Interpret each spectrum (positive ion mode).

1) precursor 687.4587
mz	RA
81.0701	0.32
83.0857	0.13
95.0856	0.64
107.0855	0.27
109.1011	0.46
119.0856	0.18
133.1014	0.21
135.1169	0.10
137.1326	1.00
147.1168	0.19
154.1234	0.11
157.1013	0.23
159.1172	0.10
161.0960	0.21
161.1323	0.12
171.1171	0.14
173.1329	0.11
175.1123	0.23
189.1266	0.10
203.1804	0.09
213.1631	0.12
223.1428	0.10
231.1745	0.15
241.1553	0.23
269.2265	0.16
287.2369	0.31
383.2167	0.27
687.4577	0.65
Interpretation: Fragments with one fitting formula: 173.1329 C13H17+, 171.1171 C13H15+, 161.1323 C12H17+, 159.1172 C12H15+, 157.1013 C12H13+, 154.1234 C9H16NO+, 147.1168 C11H15+, 137.1326 C10H17+, 135.1169 C10H15+, 133.1014 C10H13+, 119.0856 C9H11+, 109.1011 C8H13+, 107.0855 C8H11+, 95.0856 C7H11+, 83.0857 C6H11+, 81.0701 C6H9+. Ranked ion formulas (unconfirmed): C39H63N2O8+ 0.42. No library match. Eluted at 7.5 min.

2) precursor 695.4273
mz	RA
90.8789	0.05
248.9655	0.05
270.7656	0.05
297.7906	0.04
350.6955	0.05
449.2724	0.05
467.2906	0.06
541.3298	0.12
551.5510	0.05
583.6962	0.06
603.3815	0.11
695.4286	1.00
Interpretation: Ion formula C43H60NaO6+; adduct and structure open. This ion alone may not settle the call. Eluted at 7.5 min.

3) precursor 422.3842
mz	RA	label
82.9453	0.04
85.1013	0.15	C6H13+
89.0598	0.81
90.9768	0.06
107.0705	0.11	C4H11O3+
130.1664	0.04
133.0860	0.41
150.1686	0.04
151.0969	0.08	C6H15O4+
177.1122	0.08
187.7993	0.03
195.1228	1.00	C8H19O5+
405.3566	0.07	C23H49O5+ (NH3 lost)
Interpretation: Tentatively 2-[2-[2-(2-pentadecoxyethoxy)ethoxy]ethoxy]ethanol, CCCCCCCCCCCCCCCOCCOCCOCCOCCO or a related isomer (C23H48O5, [M+NH4]+). Class: Organooxygen compounds. Eluted at 7.5 min.
Ranked candidates for C23H48O5 [M+NH4]+: 2-[2-[2-(2-pentadecoxyethoxy)ethoxy]ethoxy]ethanol, CCCCCCCCCCCCCCCOCCOCCOCCOCCO 0.50 | something else 0.50

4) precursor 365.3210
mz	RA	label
81.0701	0.42	C6H9+
83.0856	0.09	C6H11+
90.9770	0.06
93.0700	0.09	C7H9+
95.0857	0.20	C7H11+
105.0701	0.11	C8H9+
107.0859	0.16	C8H11+
109.1012	0.17	C8H13+
111.1170	0.74	C8H15+
119.0854	0.06	C9H11+
121.1012	0.13	C9H13+
131.0859	0.09	C10H11+
133.1013	0.14	C10H13+
135.1171	0.10	C10H15+
145.1012	0.23	C11H13+
147.1171	0.18	C11H15+
157.1012	0.32	C12H13+
159.1168	0.26	C12H15+
161.1328	0.10	C12H17+
173.1334	0.09	C13H17+
187.1483	0.07	C14H19+
199.1483	0.07	C15H19+
213.1647	0.08	C16H21+
227.1794	0.07	C17H23+
253.1953	0.28	C19H25+
255.2102	0.08	C19H27+
309.2585	0.08	C23H33+ (C4H8 lost)
365.3207	1.00	precursor
Interpretation: Ion C27H41+, likely [M+H-2H2O]+ of C27H44O2; structure open. Class: Steroids and steroid derivatives. Eluted at 7.5 min.

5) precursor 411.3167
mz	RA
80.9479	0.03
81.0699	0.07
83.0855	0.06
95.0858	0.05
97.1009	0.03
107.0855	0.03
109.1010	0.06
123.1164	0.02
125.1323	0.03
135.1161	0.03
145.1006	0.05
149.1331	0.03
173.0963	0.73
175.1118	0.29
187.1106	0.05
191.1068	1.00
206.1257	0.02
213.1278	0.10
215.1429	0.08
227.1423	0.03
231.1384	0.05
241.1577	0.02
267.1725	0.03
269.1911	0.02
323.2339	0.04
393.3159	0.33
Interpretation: Fragments with one fitting formula: 109.1010 C8H13+, 83.0855 C6H11+, 81.0699 C6H9+. Formula: undetermined. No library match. Eluted at 7.6 min.

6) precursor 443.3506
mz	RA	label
81.0701	0.12	C6H9+
83.0858	1.00	C6H11+
95.0856	0.05	C7H11+
97.1012	0.17	C7H13+
107.0862	0.06	C8H11+
121.1008	0.05	C9H13+
139.1475	0.09	C10H19+
169.1002	0.06
269.1900	0.09	C19H25O+
285.1856	0.08	C19H25O2+
287.2007	0.10	C19H27O2+
298.9732	0.05
Interpretation: Best ion formula, uncertain: C29H47O3+. A better scan would help confirm this. Eluted at 7.6 min.

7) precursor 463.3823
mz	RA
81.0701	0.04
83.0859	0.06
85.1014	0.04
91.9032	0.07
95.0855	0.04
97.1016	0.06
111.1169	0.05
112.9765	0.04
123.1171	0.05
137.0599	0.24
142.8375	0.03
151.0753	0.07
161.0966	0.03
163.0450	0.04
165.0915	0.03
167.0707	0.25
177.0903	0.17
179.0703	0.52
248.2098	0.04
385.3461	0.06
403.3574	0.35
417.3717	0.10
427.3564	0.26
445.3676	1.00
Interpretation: Fragments with one fitting formula: 167.0707 C9H11O3+, 97.1016 C7H13+, 83.0859 C6H11+. Formula: undetermined. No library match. Eluted at 7.8 min.

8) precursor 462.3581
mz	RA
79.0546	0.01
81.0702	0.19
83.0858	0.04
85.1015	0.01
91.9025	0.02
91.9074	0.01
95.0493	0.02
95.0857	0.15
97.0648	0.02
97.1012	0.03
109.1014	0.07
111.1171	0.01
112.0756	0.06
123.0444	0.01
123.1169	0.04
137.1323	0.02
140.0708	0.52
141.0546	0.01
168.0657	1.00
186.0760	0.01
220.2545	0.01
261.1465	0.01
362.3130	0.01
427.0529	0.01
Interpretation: Fragments with one fitting formula: 168.0657 C8H10NO3+, 140.0708 C7H10NO2+, 112.0756 C6H10NO+, 109.1014 C8H13+, 95.0857 C7H11+, 81.0702 C6H9+. Formula: undetermined. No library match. Eluted at 7.8 min.

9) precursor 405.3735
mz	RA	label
81.0702	0.12	C6H9+
83.0857	0.13	C6H11+
85.1013	0.09	C6H13+
93.0704	0.08	C7H9+
95.0857	0.23	C7H11+
97.1012	0.11	C7H13+
107.0857	0.19	C8H11+
109.1013	0.26	C8H13+
111.0806	0.09	C7H11O+
111.1171	0.10	C8H15+
119.0857	0.13	C9H11+
121.1014	0.19	C9H13+
123.0804	0.23	C8H11O+
133.1009	0.14	C10H13+
135.0808	0.13	C9H11O+
135.1170	0.15	C10H15+
145.1008	0.10	C11H13+
147.1167	0.13	C11H15+
159.1175	0.10	C12H15+
161.1327	0.11	C12H17+
163.1116	0.12	C11H15O+
173.1327	0.17	C13H17+
177.1276	0.11	C12H17O+
191.1435	0.11	C13H19O+
195.1383	0.08	C12H19O2+
369.3520	0.14	C27H45+ (2 H2O lost)
387.3604	0.39
405.3739	1.00	precursor
Interpretation: Best ion formula, uncertain: C27H49O2+. Eluted at 7.9 min.

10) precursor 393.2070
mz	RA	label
86.0968	0.01
89.0420	0.03
95.9641	0.01
116.0530	0.82	C5H10NS+
128.1432	0.02
130.0683	0.02
156.1388	0.04
172.1156	1.00	C9H18NS+
183.9136	0.01
204.0876	0.23	C9H18NS2+
231.1685	0.01
264.0531	0.01
Interpretation: Ion C18H37N2OS3+, likely [M+H]+ of C18H36N2OS3; structure open. Eluted at 8.0 min.
Ranked candidates for C18H36N2OS3 [M+H]+: CCCCN(CCCC)C(=O)SSC(=S)N(CCCC)CCCC (in silico) 0.10 | CCCCN(CCCC)C(=S)S(=O)C(=S)N(CCCC)CCCC (in silico) 0.05 | something else 0.85

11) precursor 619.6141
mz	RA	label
81.0702	0.12	C6H9+
83.0858	0.21	C6H11+
85.1014	0.04	C6H13+
86.0602	0.03
93.0700	0.06	C7H9+
95.0856	0.15	C7H11+
97.0651	0.05	C6H9O+
97.1013	0.20	C7H13+
100.0757	0.07	C5H10NO+
107.0858	0.06	C8H11+
109.1013	0.11	C8H13+
111.0805	0.06	C7H11O+
111.1170	0.11	C8H15+
114.0915	0.08	C6H12NO+
121.1013	0.11	C9H13+
123.1169	0.07	C9H15+
125.0961	0.03
125.1326	0.03
128.1071	0.03
135.1168	0.12	C10H15+
139.1122	0.04	C9H15O+
142.1225	0.03
149.1329	0.09	C11H17+
163.1482	0.06	C12H19+
191.1797	0.03
275.2736	0.26	C20H35+
293.2841	0.24	C20H37O+
310.3108	1.00	C20H40NO+
Interpretation: Best ion formula, uncertain: C40H79N2O2+. Class: Fatty Acyls. Eluted at 8.0 min.

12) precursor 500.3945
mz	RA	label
81.0702	0.12	C6H9+
83.0858	0.10	C6H11+
85.1013	0.15	C6H13+
90.9769	0.05
93.0701	0.05	C7H9+
95.0856	0.20	C7H11+
107.0859	0.06	C8H11+
109.0650	0.09	C7H9O+
109.1011	0.09	C8H13+
111.0804	0.13	C7H11O+
123.0810	0.05	C8H11O+
125.0961	0.12	C8H13O+
129.0553	0.04	C6H9O3+
135.0806	1.00	C9H11O+
148.0768	0.04	C9H10NO+
153.0912	0.47	C9H13O2+
183.0302	0.04
227.1288	0.09	C12H19O4+
239.2381	0.06	C16H31O+
243.0302	0.04
313.2733	0.70	C19H37O3+
367.2838	0.21	C22H39O4+
385.2929	0.08
396.8194	0.04
446.3983	0.04
465.3581	0.40	C28H49O5+ (H2O + NH3 lost)
Interpretation: Best ion formula, uncertain: C28H54NO6+. Eluted at 8.1 min.

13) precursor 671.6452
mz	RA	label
81.0703	0.36	C6H9+
83.0858	0.27	C6H11+
85.1013	0.10	C6H13+
93.0701	0.09	C7H9+
95.0856	0.50	C7H11+
97.1014	0.29	C7H13+
105.0697	0.09	C8H9+
107.0862	0.08	C8H11+
109.1014	0.25	C8H13+
110.8952	0.07
111.1164	0.07	C8H15+
119.0854	0.07	C9H11+
121.1014	0.14	C9H13+
123.1168	0.19	C9H15+
135.1170	0.23	C10H15+
137.1329	0.10	C10H17+
147.1170	0.09	C11H15+
149.1320	0.09	C11H17+
151.1489	0.12	C11H19+
161.1327	0.08	C12H17+
175.1485	0.11	C13H19+
189.1631	0.07	C14H21+
263.9590	0.10
301.2896	0.24	C22H37+
319.3001	1.00	C22H39O+
336.3277	0.26	C22H42NO+
602.2855	0.07
658.5960	0.07
Interpretation: Likely the lipid FA 22:2 amide (C22H41NO, [2M+H]+). This ion alone may not settle the call. Eluted at 8.2 min.

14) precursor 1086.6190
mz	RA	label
90.0091	0.05	C4N3+
97.0650	0.09	C6H9O+
140.1076	0.12	C8H14NO+
144.1019	0.95	C7H14NO2+
158.1177	0.24	C8H16NO2+
168.1022	0.27	C9H14NO2+
170.1336	0.06
172.0972	0.67	C8H14NO3+
186.1130	0.50	C9H16NO3+
240.1226	0.10	C12H18NO4+
258.1335	0.18	C12H20NO5+
286.1652	1.00	C14H24NO5+
311.1971	0.20
329.2076	0.95
357.2023	0.53	C17H29N2O6+
394.8081	0.06
429.2254	0.08
453.2561	0.07
471.2694	0.25
500.2971	0.16
574.2434	0.07
642.3595	0.10
753.3998	0.07
1041.5902	0.13
Interpretation: Tentatively CCC1NC(=O)C(C)OC(=O)C(C(C)C)NC(=O)C(C(C)C)OC(=O)C(C(C)C)NC(=O)C(C)OC(=O)C(C(C)C)NC(=O)C(C(C)C)OC(=O)C(C(C)C)NC(=O)C(C)OC(=O)C(C)NC(=O)C(C(C)C)OC1=O or a related isomer (C51H84N6O18, [M+NH4]+). Class: Peptidomimetics. Eluted at 8.3 min.

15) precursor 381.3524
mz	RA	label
81.0701	0.33	C6H9+
83.0858	0.13	C6H11+
91.0545	0.07	C7H7+
93.0700	0.10	C7H9+
95.0856	0.22	C7H11+
97.1015	0.11	C7H13+
105.0700	0.18	C8H9+
107.0860	0.08	C8H11+
109.1013	0.20	C8H13+
117.0698	0.07	C9H9+
119.0859	0.09	C9H11+
123.1170	0.09	C9H15+
131.0856	0.10	C10H11+
133.1011	0.18	C10H13+
135.1171	0.10	C10H15+
145.1014	0.36	C11H13+
147.1170	0.22	C11H15+
157.1015	0.14	C12H13+
159.1171	0.46	C12H15+
161.1327	0.12	C12H17+
173.1329	0.15	C13H17+
187.1487	0.09	C14H19+
199.1483	0.09	C15H19+
201.1643	0.08	C15H21+
213.1646	0.14	C16H21+
241.1953	0.10	C18H25+
255.2113	0.09	C19H27+
381.3534	1.00	precursor
Interpretation: Ion C28H45+, likely [M+H-2H2O]+ of C28H48O2; structure open. Class: Steroids and steroid derivatives. Eluted at 8.5 min.
Ranked candidates for C28H48O2 [M+H-2H2O]+: CC(C)C(C)CCC(C)C1CCC2C3C(O)C=C4CC(O)CCC4(C)C3CCC12C 0.10 | something else 0.90

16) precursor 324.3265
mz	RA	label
81.0699	0.23	C6H9+
83.0857	0.39	C6H11+
85.1013	0.12	C6H13+
93.0699	0.11	C7H9+
95.0856	0.26	C7H11+
97.0648	0.12	C6H9O+
97.1012	0.38	C7H13+
100.0757	0.13	C5H10NO+
107.0855	0.15	C8H11+
109.1016	0.21	C8H13+
111.0802	0.10	C7H11O+
111.1169	0.18	C8H15+
114.0913	0.14	C6H12NO+
121.1012	0.21	C9H13+
123.1168	0.11	C9H15+
125.0960	0.10	C8H13O+
127.8777	0.06
128.1071	0.10	C7H14NO+
135.1167	0.23	C10H15+
139.1116	0.06	C9H15O+
149.1329	0.22	C11H17+
156.1379	0.05	C9H18NO+
163.1485	0.16	C12H19+
177.1642	0.06	C13H21+
205.1944	0.07
289.2888	0.18	C21H37+ (H2O + NH3 lost)
307.2982	0.24
324.3262	1.00	precursor
Interpretation: Likely the lipid FA 21:1 amide (C21H41NO, [M+H]+). Eluted at 8.5 min.

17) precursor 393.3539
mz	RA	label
81.0701	0.26	C6H9+
83.0857	1.00	C6H11+
93.0697	0.03
95.0855	0.09	C7H11+
97.1012	0.09	C7H13+
107.0855	0.06	C8H11+
109.1013	0.08	C8H13+
121.1015	0.04	C9H13+
133.1014	0.07	C10H13+
145.1014	0.08	C11H13+
147.1162	0.05	C11H15+
157.1015	0.11	C12H13+
159.1169	0.08	C12H15+
185.1339	0.04
187.1482	0.05	C14H19+
199.1480	0.03
201.1648	0.03
211.1489	0.06	C16H19+
213.1646	0.04
223.1485	0.04
227.1443	0.03
239.1805	0.04	C18H23+
249.1627	0.04
253.1953	0.07	C19H25+
267.1752	0.07
295.2431	0.07	C22H31+ (C7H14 lost)
309.2583	0.05	C23H33+ (C6H12 lost)
393.3519	0.30	precursor
Interpretation: Best ion formula, uncertain: C29H45+. Eluted at 8.7 min.
Ranked candidates: 7alpha-Hydroxystigmasterol, CCC(C=CC(C)C1CCC2C3C(O)C=C4CC(O)CCC4(C)C3CCC12C)C(C)C as [M+H-2H2O]+ 0.08 | CCC(C=CC(C)C1CCC2C3C=CC4=CC=CCC4(C)C3CCC12C)C(C)C as [M+H]+ 0.05 | CCC(C=CC(C)C1CCC2C3CC=C4CC(O)CC(O)C4(C)C3CCC12C)C(C)C as [M+H-2H2O]+ 0.05 | something else 0.82

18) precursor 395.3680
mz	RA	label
81.0701	0.40	C6H9+
83.0858	0.14	C6H11+
85.1016	0.14	C6H13+
93.0700	0.09	C7H9+
95.0856	0.24	C7H11+
97.1014	0.17	C7H13+
105.0699	0.17	C8H9+
107.0856	0.13	C8H11+
109.1015	0.22	C8H13+
111.1172	0.10	C8H15+
119.0856	0.10	C9H11+
121.1014	0.09	C9H13+
123.1170	0.09	C9H15+
131.0860	0.11	C10H11+
133.1011	0.25	C10H13+
145.1013	0.44	C11H13+
147.1169	0.28	C11H15+
157.1015	0.09	C12H13+
159.1172	0.41	C12H15+
161.1332	0.15	C12H17+
173.1329	0.15	C13H17+
175.1474	0.08	C13H19+
187.1489	0.08	C14H19+
199.1484	0.11	C15H19+
201.1645	0.09	C15H21+
213.1637	0.12	C16H21+
241.1964	0.09
395.3683	1.00	precursor
Interpretation: Best ion formula, uncertain: C29H47+. Class: Steroids and steroid derivatives. Eluted at 9.0 min.
Ranked candidates: Ikshusterol, CCC(CCC(C)C1CCC2C3C(O)C=C4CC(O)CCC4(C)C3CCC12C)C(C)C as [M+H-2H2O]+ 0.19 | Stigmast-4-ene-3,6-diol, CCC(CCC(C)C1CCC2C3CC(O)C4=CC(O)CCC4(C)C3CCC12C)C(C)C as [M+H-2H2O]+ 0.04 | CCC(CCC(C)C1CCC2C3C=CC4=CC=CCC4(C)C3CCC12C)C(C)C as [M+H]+ 0.04 | something else 0.73

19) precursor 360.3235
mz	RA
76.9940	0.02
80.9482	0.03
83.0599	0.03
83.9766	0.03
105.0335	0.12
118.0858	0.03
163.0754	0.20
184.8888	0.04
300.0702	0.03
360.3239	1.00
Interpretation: Ion formula C22H43NNaO+; adduct and structure open. This ion alone may not settle the call. Eluted at 9.1 min.

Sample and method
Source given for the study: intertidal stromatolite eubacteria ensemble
Instrument: Q Exactive
Preparation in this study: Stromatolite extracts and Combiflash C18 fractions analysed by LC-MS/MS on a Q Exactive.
This injection: setting: intertidal pool
Title: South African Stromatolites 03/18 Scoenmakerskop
